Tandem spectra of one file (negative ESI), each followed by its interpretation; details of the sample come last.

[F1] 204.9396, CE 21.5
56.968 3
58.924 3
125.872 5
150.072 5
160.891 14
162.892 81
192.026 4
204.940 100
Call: Likely inorganic or metal-containing ion. Eluted at 2082 s.

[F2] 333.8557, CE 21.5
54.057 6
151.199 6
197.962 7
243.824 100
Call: Likely inorganic or metal-containing ion. A better scan would help confirm this. Eluted at 2080 s.

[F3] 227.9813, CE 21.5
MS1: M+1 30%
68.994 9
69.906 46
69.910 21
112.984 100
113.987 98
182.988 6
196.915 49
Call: Likely inorganic or metal-containing ion. Eluted at 2078 s.

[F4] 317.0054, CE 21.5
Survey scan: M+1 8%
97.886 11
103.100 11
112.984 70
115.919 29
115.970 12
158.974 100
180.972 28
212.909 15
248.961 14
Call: Likely inorganic or metal-containing ion. Eluted at 2079 s.

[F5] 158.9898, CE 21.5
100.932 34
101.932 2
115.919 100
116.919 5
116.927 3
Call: Likely inorganic or metal-containing ion. The spectrum may be mixed. Eluted at 2078 s.

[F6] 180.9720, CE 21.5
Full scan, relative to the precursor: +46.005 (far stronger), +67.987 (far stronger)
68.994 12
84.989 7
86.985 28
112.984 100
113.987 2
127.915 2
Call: Likely inorganic or metal-containing ion. Eluted at 2079 s.

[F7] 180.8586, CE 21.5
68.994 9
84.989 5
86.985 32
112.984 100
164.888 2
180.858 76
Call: Likely inorganic or metal-containing ion. The spectrum may be mixed. Eluted at 2080 s.

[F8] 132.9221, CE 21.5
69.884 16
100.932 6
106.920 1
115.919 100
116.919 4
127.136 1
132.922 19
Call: Likely inorganic or metal-containing ion. A better scan would help confirm this. Eluted at 2078 s.

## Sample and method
Source: Solanum lycopersicum
Instrument: Thermo Q Exactive Plus Orbitrap
Study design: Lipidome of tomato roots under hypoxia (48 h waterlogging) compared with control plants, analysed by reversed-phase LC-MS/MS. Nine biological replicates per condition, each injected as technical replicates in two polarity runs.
Material: roots
Extract: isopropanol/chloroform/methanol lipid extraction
Treatment: hypoxia (48 h waterlogging)
Strain: Moneymaker
Method: C30 reversed phase, negative mode
Project: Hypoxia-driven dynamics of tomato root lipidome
